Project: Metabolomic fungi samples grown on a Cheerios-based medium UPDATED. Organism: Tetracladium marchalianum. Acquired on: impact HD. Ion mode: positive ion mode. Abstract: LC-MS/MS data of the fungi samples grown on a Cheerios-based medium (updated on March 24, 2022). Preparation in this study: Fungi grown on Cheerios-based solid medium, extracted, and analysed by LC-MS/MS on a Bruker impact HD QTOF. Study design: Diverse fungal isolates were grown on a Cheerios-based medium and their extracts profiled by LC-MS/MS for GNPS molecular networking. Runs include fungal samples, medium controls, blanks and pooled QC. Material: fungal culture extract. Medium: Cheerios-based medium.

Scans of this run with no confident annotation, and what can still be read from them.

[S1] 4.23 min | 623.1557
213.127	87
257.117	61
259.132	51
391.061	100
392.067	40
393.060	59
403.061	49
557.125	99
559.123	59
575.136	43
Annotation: Ranked ion formulas (unconfirmed): C23H31N2O18+ (96% of fragment height).

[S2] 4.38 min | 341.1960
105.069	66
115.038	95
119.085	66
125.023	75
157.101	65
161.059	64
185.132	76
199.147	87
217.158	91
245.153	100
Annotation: Likely formula C18H28O6 ([M+H]+, ion C18H29O6+). Estimated probability 0.87.
Fragment ions: 105.069: C8H9+; 115.038: C5H7O3+; 119.085: C9H11+; 125.023: C6H5O3+; 157.101: C12H13+; 161.059: C10H9O2+; 185.132: C14H17+; 199.147: C15H19+; 217.158: C15H21O+; 245.153: C16H21O2+

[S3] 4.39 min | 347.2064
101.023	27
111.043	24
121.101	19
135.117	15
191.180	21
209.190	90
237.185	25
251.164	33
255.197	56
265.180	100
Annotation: Tentatively 3-Hydroxytetradecane-1,3,4-tricarboxylate, CCCCCCCCCCC(C(=O)O)C(O)(CCC(=O)O)C(=O)O or a related isomer (C17H30O7, [M+H]+). Estimated probability 0.57.
Candidates for C17H30O7 [M+H]+, with the chance of each: 3-Hydroxytetradecane-1,3,4-tricarboxylate, CCCCCCCCCCC(C(=O)O)C(O)(CCC(=O)O)C(=O)O, p=57%; 2-hydroxytetradecane-1,2,3-tricarboxylic acid, CCCCCCCCCCCC(C(=O)O)C(O)(CC(=O)O)C(=O)O, p=6%; none of these, p=37%
Fragment ions: 101.023: C4H5O3+; 111.043: C6H7O2+; 121.101: C9H13+; 135.117: C10H15+; 209.190: C14H25O+; 237.185: C15H25O2+; 251.164: C15H23O3+; 265.180: C16H25O3+

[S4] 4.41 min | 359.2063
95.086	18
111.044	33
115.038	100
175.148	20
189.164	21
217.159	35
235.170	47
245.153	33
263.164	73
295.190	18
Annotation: Ion formula probably C18H31O7+. Estimated probability 0.55.
Fragment ions: 95.086: C7H11+; 111.044: C6H7O2+; 115.038: C5H7O3+; 175.148: C13H19+; 189.164: C14H21+; 217.159: C15H21O+; 235.170: C15H23O2+; 245.153: C16H21O2+; 263.164: C16H23O3+; 295.190: C17H27O4+

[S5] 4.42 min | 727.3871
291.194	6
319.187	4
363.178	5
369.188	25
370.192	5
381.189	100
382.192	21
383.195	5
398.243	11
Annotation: Ranked ion formulas (unconfirmed): C32H59N2O16+ (100% of fragment height).

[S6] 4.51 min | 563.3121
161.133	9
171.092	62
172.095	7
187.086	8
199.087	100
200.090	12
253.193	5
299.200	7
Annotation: [M+H]+ of C33H42N2O6, probably Teraspiridole A, CC(=O)OC1CC2C(C)(C)OC(=O)C=CC2(C)C2CCC3(C)OC4(CC3C12C)c1ccccc1N1C(=O)C(C)NC14. Likely class: Naphthofurans. Estimated probability 0.82.
Candidates for C33H42N2O6 [M+H]+, with the chance of each: Teraspiridole A, CC(=O)OC1CC2C(C)(C)OC(=O)C=CC2(C)C2CCC3(C)OC4(CC3C12C)c1ccccc1N1C(=O)C(C)NC14, p=82%; none of these, p=18%
Fragment ions: 171.092: C11H11N2+; 187.086: C11H11N2O+; 199.087: C12H11N2O+; 299.200: C20H27O2+

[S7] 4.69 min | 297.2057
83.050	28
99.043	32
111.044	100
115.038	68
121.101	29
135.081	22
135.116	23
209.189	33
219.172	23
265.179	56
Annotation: Ion formula probably C17H29O4+. Estimated probability 0.88.
Fragment ions: 99.043: C5H7O2+; 111.044: C6H7O2+; 115.038: C5H7O3+; 121.101: C9H13+; 135.116: C10H15+; 209.189: C14H25O+; 265.179: C16H25O3+

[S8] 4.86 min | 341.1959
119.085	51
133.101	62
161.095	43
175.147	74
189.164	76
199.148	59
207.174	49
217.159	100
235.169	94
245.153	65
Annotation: Likely formula C18H28O6 ([M+H]+, ion C18H29O6+). Estimated probability 0.85.
Fragment ions: 119.085: C9H11+; 133.101: C10H13+; 161.095: C11H13O+; 175.147: C13H19+; 189.164: C14H21+; 199.148: C15H19+; 207.174: C14H23O+; 217.159: C15H21O+; 235.169: C15H23O2+; 245.153: C16H21O2+

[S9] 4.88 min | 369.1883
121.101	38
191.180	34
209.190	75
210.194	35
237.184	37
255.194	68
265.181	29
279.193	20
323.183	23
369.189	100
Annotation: Tentatively 3-Hydroxytetradecane-1,3,4-tricarboxylate, CCCCCCCCCCC(C(=O)O)C(O)(CCC(=O)O)C(=O)O or a related isomer (C17H30O7, [M+Na]+). Estimated probability 0.57.
Candidates for C17H30O7 [M+Na]+, with the chance of each: 3-Hydroxytetradecane-1,3,4-tricarboxylate, CCCCCCCCCCC(C(=O)O)C(O)(CCC(=O)O)C(=O)O, p=36%; 2-hydroxytetradecane-1,2,3-tricarboxylic acid, CCCCCCCCCCCC(C(=O)O)C(O)(CC(=O)O)C(=O)O, p=12%; none of these, p=52%
Fragment ions: 121.101: C9H13+; 191.180: C14H23+; 209.190: C14H25O+; 237.184: C15H25O2+; 255.194: C15H27O3+; 265.181: C16H25O3+; 279.193: C15H28NaO3+; 323.183: C16H28NaO5+; 369.189: precursor

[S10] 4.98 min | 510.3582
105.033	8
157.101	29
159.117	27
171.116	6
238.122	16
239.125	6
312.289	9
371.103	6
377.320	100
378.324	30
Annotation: Likely formula C32H47NO4 ([M+H]+, ion C32H48NO4+). Estimated probability 0.80.
Fragment ions: 105.033: C7H5O+; 157.101: C12H13+; 159.117: C12H15+; 171.116: C13H15+; 238.122: C16H16NO+; 312.289: C19H38NO2+; 377.320: C28H41+

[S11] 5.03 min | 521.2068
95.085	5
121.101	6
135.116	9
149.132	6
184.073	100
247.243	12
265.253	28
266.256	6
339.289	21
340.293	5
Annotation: Low-mass fragments fit 149.132 C11H17+, 135.116 C10H15+, 121.101 C9H13+.

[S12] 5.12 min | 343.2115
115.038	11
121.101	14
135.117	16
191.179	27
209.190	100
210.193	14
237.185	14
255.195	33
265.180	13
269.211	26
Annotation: Tentatively 2-(1-carboxydodecyl)-5-oxooxolane-2-carboxylic acid, CCCCCCCCCCCC(C(=O)O)C1(C(=O)O)CCC(=O)O1 or a related isomer (C18H30O6, [M+H]+). Estimated probability 0.50.
Candidates for C18H30O6 [M+H]+, with the chance of each: 2-(2-methoxycarbonyl-5-oxooxolan-2-yl)dodecanoic acid, CCCCCCCCCCC(C(=O)O)C1(C(=O)OC)CCC(=O)O1, p=14%; CCCCCCCCCCC(C(=O)OC)C1(C(=O)O)CCC(=O)O1 (in silico), p=7%; 2-(1-carboxydodecyl)-5-oxooxolane-2-carboxylic acid, CCCCCCCCCCCC(C(=O)O)C1(C(=O)O)CCC(=O)O1, p=6%; none of these, p=73%
Fragment ions: 115.038: C5H7O3+; 121.101: C9H13+; 135.117: C10H15+; 191.179: C14H23+; 209.190: C14H25O+; 237.185: C15H25O2+; 255.195: C15H27O3+; 265.180: C16H25O3+; 269.211: C16H29O3+

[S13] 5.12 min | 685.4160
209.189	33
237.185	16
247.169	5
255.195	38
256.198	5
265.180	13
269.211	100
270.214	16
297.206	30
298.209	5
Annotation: Ion formula probably C36H61O12+. Estimated probability 0.87.
Fragment ions: 209.189: C14H25O+; 237.185: C15H25O2+; 247.169: C16H23O2+; 255.195: C15H27O3+; 265.180: C16H25O3+; 269.211: C16H29O3+; 297.206: C17H29O4+

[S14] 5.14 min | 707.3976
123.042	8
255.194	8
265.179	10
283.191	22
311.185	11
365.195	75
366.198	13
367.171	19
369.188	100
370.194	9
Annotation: Ion formula probably C36H60NaO12+. Estimated probability 0.59.
Fragment ions: 255.194: C15H27O3+; 265.179: C16H25O3+; 283.191: C16H27O4+; 311.185: C17H27O5+; 367.171: C17H28NaO7+

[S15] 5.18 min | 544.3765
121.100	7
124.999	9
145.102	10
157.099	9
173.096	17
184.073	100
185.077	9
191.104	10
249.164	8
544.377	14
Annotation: Ion formula probably C29H55NO6P+. Estimated probability 0.83.
Candidates, with the chance of each: CC1CC=CCCC=CCCCCCCCCCCCCC(OP(=O)(O)OCC[N+](C)(C)C)CC(=O)O1 as [M]+, p=30%; CCN(C)CCOP(=O)(O)OC1CCCCCCCCCCCCC=CCCC=CCC(C)OC(=O)C1 as [M+H]+, p=5%; C[N+](C)(C)CCOP(=O)([O-])OCC(CO)OCCCCCCCCCC1CCC2C(C1)C1C3CCC3C21 as [M+H]+ (in silico), p=4%; none of these, p=61%
Fragment ions: 121.100: C9H13+; 124.999: C2H6O4P+; 145.102: C11H13+; 173.096: C12H13O+; 184.073: C5H15NO4P+; 249.164: C19H21+; 544.377: precursor

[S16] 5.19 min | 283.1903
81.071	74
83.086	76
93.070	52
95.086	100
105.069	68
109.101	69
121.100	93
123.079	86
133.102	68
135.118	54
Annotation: Ion formula C16H27O4+; adduct and structure open.

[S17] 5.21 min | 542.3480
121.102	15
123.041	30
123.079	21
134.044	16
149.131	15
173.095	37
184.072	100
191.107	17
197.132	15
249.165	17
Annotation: Unassigned.

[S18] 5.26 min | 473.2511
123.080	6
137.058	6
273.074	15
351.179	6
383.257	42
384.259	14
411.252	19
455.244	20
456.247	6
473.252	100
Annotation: Ion formula probably C25H38NaO7+. Estimated probability 0.69.
Fragment ions: 123.080: C8H11O+; 273.074: C13H14NaO5+; 411.252: C24H36NaO4+; 473.252: precursor

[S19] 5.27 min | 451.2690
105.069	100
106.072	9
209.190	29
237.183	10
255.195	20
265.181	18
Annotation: Ion formula probably C25H39O7+. Estimated probability 0.58.
Fragment ions: 105.069: C8H9+; 209.190: C14H25O+; 255.195: C15H27O3+

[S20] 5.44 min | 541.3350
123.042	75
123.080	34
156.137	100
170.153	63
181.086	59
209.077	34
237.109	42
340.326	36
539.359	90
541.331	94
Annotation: No confident match or formula.

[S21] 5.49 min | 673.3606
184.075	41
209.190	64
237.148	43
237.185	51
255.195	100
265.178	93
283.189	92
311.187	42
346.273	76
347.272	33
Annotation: Ranked ion formulas (unconfirmed): C41H50N2NaO5+ (96% of fragment height).

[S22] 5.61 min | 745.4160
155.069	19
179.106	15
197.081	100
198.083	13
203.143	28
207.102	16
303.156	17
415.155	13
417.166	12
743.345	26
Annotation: Unassigned.

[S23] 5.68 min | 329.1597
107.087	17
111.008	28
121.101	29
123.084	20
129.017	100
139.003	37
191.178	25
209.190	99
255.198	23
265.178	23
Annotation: Ion formula probably C16H25O7+. Estimated probability 0.83.
Fragment ions: 111.008: C5H3O3+; 121.101: C9H13+; 129.017: C5H5O4+

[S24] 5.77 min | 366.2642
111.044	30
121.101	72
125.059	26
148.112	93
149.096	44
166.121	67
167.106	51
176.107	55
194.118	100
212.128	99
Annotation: Ion formula C21H36NO4+; adduct and structure open. Estimated probability 0.98.
Fragment ions: 111.044: C6H7O2+; 121.101: C9H13+; 125.059: C7H9O2+; 148.112: C10H14N+; 149.096: C10H13O+; 167.106: C10H15O2+; 176.107: C11H14NO+; 212.128: C11H18NO3+

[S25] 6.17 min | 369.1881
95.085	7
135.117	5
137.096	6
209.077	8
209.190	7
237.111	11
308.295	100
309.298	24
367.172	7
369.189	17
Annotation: Low-mass fragments fit 137.096 C9H13O+, 135.117 C10H15+, 95.085 C7H11+.

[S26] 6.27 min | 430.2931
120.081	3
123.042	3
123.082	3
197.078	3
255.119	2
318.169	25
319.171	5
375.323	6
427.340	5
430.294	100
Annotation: Ion formula probably C26H40NO4+. This scan alone may not settle the call. Estimated probability 0.77.
Fragment ions: 120.081: C8H10N+; 318.169: C18H24NO4+; 430.294: precursor

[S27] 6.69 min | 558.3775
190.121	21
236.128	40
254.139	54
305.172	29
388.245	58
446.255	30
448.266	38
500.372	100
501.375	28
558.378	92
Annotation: Unassigned.

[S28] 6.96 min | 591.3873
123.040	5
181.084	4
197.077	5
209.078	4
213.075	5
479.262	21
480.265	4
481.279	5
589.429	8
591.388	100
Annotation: Ion formula probably C32H56NaO8+. Estimated probability 0.68.
Fragment ions: 197.077: C8H14NaO4+; 209.078: C9H14NaO4+; 213.075: C10H13O5+; 479.262: C24H40NaO8+; 591.388: precursor

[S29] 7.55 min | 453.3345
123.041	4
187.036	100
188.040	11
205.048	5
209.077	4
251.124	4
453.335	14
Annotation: Ion formula probably C28H46NaO3+. Estimated probability 0.58.
Candidates for C28H46O3 [M+Na]+, with the chance of each: Cc1c(O)cc2c(c1C=O)OC(C)(CCCC(C)CCCC(C)CCCC(C)C)CC2, p=11%; Cc1cc(O)c(C=O)c2c1OC(C)(CCCC(C)CCCC(C)CCCC(C)C)CC2, p=10%; CC(=O)c1c(O)ccc2c1OC(C)(CCCC(C)CCCC(C)CCCC(C)C)CC2, p=6%; CC(=O)c1cc2c(cc1O)OC(C)(CCCC(C)CCCC(C)CCCC(C)C)CC2, p=4%; none of these, p=69%
Fragment ions: 187.036: C9H8NaO3+; 453.335: precursor

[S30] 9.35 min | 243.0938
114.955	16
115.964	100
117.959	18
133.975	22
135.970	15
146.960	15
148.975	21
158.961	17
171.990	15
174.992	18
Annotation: Not annotated.
